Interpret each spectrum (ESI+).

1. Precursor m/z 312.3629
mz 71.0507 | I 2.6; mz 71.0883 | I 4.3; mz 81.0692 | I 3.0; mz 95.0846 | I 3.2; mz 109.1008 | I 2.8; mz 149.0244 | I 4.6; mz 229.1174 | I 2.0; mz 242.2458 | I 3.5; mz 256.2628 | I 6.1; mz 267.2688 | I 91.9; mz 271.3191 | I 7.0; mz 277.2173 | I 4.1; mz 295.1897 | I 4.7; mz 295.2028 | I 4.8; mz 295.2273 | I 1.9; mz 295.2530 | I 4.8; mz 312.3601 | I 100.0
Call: Tentative composition C21H46N+. A better scan would help confirm this. Elutes at 203 s.

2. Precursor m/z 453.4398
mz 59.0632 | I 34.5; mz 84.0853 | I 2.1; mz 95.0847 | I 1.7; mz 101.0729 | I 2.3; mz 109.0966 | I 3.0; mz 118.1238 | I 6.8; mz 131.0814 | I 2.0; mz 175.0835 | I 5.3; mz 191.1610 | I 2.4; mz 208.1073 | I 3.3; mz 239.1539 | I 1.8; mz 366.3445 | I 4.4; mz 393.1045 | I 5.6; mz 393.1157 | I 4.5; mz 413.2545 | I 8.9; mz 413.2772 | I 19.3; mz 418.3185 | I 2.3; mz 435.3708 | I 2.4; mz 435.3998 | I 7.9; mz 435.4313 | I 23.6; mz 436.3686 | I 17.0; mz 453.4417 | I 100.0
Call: Tentative composition C28H57N2O2+. This ion alone may not settle the call. Elutes at 229 s.

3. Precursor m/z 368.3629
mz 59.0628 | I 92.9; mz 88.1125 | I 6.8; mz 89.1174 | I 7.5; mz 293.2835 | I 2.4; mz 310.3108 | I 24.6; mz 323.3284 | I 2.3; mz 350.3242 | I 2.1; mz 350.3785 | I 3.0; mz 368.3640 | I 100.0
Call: Composition C22H46N3O+; not identified further. This ion alone may not settle the call. Elutes at 217 s.

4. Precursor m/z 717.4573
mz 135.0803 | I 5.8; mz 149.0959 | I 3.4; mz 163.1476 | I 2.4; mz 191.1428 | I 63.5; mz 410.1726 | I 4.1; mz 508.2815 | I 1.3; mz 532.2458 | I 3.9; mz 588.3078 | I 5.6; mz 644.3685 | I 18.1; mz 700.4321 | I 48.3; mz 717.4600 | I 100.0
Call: [M+NH4]+ of C42H57N3O6; best candidate, uncertain: Antioxidant TH-1790, Cc1cc(C(C)(C)C)c(O)c(C)c1Cn1c(=O)n(Cc2c(C)cc(C(C)(C)C)c(O)c2C)c(=O)n(Cc2c(C)cc(C(C)(C)C)c(O)c2C)c1=O. Likely class: Benzene and substituted derivatives. (p = 0.65). Elutes at 228 s.
Candidates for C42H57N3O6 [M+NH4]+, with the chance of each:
  Antioxidant TH-1790, Cc1cc(C(C)(C)C)c(O)c(C)c1Cn1c(=O)n(Cc2c(C)cc(C(C)(C)C)c(O)c2C)c(=O)n(Cc2c(C)cc(C(C)(C)C)c(O)c2C)c1=O: 0.65
  other: 0.35
Peak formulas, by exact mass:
  135.0803 = C9H11O+
  149.0959 = C10H13O+
  191.1428 = C13H19O+
  532.2458 = C30H34N3O6+
  588.3078 = C34H42N3O6+
  644.3685 = C38H50N3O6+
  700.4321 = C42H58N3O6+
  717.4600 = C42H61N4O6+ (precursor)

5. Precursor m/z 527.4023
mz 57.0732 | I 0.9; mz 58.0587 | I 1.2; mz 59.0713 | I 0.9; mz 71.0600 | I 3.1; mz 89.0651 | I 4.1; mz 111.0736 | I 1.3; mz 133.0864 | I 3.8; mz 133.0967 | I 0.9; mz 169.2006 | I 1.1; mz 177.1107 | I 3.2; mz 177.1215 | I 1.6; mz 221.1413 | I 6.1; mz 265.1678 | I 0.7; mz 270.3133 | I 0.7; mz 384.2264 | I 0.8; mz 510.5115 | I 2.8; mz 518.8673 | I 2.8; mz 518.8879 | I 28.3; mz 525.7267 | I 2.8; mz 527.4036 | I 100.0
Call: Small ions: 133.0864 C6H13O3+, 71.0600 C3H7N2+. Elutes at 225 s.

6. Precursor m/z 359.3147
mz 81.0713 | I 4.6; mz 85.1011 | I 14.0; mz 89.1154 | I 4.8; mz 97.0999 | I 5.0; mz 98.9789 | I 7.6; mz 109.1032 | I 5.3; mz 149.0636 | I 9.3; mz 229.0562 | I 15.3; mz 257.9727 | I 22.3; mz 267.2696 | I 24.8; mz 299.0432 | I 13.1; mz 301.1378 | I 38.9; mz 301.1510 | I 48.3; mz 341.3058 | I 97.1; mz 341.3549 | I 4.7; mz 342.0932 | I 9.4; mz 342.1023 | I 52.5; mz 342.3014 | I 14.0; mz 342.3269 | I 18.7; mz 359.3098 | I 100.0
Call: Composition C21H43O4+; not identified further. Elutes at 224 s.

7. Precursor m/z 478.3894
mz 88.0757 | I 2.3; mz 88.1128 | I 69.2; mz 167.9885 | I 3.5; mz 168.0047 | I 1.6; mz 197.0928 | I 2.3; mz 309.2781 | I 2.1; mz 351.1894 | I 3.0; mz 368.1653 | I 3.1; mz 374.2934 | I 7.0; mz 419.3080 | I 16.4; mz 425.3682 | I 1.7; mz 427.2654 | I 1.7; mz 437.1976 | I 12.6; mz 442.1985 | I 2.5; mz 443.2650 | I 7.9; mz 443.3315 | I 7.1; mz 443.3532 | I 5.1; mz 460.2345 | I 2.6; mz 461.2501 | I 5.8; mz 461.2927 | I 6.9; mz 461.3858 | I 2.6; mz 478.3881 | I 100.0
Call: Tentative composition C29H52NO4+. Likely class: Steroids and steroid derivatives. (p = 0.69). Elutes at 188 s.
Peak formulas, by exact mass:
  88.1128 = C5H14N+
  443.3532 = C29H47O3+
  478.3881 = C29H52NO4+ (precursor)

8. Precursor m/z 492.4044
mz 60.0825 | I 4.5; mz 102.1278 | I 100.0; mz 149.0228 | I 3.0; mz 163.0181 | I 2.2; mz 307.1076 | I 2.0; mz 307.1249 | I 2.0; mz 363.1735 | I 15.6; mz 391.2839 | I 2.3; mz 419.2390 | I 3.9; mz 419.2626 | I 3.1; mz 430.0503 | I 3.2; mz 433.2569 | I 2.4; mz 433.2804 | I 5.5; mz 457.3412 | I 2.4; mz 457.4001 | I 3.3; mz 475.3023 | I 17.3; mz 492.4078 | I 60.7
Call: Tentative composition C30H54NO4+. A better scan would help confirm this. (p = 0.80). Elutes at 204 s.

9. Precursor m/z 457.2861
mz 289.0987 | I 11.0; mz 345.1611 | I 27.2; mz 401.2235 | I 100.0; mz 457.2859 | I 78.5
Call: Likely formula C28H41O3P ([M+H]+, ion C28H42O3P+). (p = 0.71). Elutes at 224 s.
Candidates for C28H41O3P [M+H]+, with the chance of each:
  CC(C)(C)c1cc(C(C)(C)C)c2op(O)oc3c(C(C)(C)C)cc(C(C)(C)C)cc3c2c1: 0.27
  other: 0.73
Peak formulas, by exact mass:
  289.0987 = C16H18O3P+
  345.1611 = C20H26O3P+
  401.2235 = C24H34O3P+
  457.2859 = C28H42O3P+ (precursor)

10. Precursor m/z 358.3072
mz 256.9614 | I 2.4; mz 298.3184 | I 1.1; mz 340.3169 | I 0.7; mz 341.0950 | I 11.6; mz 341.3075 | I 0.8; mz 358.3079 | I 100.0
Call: Composition C22H41NNaO+; not identified further. This ion alone may not settle the call. Elutes at 232 s.

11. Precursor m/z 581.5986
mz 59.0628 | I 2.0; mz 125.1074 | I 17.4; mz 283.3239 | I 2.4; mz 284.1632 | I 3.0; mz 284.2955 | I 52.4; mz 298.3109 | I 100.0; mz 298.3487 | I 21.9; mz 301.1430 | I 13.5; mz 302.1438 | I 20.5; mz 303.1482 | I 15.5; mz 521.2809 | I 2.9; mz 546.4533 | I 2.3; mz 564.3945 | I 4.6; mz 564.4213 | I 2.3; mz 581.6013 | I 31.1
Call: Tentative formulas, best first: C37H77N2O2+ 0.32. Small ions: 125.1074 C7H13N2+. Elutes at 223 s.

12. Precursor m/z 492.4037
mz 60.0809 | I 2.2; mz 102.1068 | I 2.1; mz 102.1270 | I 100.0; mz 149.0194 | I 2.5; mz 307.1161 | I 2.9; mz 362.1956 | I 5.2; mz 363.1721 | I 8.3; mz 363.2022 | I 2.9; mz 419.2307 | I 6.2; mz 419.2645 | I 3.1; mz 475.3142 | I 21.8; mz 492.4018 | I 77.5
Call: Tentative composition C30H54NO4+. A better scan would help confirm this. (p = 0.79). Elutes at 225 s.

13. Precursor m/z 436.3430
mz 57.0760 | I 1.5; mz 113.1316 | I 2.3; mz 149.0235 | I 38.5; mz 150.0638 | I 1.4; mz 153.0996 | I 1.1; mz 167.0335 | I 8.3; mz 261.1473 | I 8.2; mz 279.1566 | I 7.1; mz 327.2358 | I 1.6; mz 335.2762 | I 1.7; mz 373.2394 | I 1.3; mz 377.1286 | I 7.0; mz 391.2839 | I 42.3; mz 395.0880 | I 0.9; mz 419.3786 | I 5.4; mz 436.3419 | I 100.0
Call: Likely formula C26H42O4 ([M+NH4]+, ion C26H46NO4+). Likely class: Benzene and substituted derivatives. A better scan would help confirm this. (p = 0.85). Elutes at 204 s.
Peak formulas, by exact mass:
  113.1316 = C8H17+
  149.0235 = C8H5O3+
  167.0335 = C8H7O4+
  391.2839 = C24H39O4+
  436.3419 = C26H46NO4+ (precursor)

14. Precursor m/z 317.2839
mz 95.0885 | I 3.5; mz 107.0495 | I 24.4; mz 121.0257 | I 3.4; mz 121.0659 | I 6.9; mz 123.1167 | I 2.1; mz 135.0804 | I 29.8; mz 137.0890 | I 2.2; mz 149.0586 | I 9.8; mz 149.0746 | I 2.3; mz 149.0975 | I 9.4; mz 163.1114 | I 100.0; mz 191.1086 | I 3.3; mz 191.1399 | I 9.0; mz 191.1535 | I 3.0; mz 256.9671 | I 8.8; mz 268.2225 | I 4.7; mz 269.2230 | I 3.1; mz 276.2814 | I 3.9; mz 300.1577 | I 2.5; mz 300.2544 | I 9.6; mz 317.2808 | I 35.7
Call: Tentative formulas, best first: C22H37O+ 0.64. Under C22H37O+: assigned ions: 163.1114 C11H15O+, 135.0804 C9H11O+, 107.0495 C7H7O+. Elutes at 191 s.

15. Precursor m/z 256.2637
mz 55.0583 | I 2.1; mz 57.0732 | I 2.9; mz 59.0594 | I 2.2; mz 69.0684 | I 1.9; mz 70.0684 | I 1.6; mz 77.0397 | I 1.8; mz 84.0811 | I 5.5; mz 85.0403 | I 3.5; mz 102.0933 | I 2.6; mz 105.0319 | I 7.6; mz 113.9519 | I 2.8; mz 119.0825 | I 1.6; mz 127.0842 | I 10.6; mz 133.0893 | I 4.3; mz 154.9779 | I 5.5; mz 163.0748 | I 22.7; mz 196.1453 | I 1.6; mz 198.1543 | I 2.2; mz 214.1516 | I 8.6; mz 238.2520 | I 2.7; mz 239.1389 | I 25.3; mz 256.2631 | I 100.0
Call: Tentative composition C16H34NO+. Elutes at 219 s.

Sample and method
Species: Mus musculus
Strain: C57BL/6
Treatment: high-fat diet
Material: dorsal root ganglia
Time: 24 weeks of age
Data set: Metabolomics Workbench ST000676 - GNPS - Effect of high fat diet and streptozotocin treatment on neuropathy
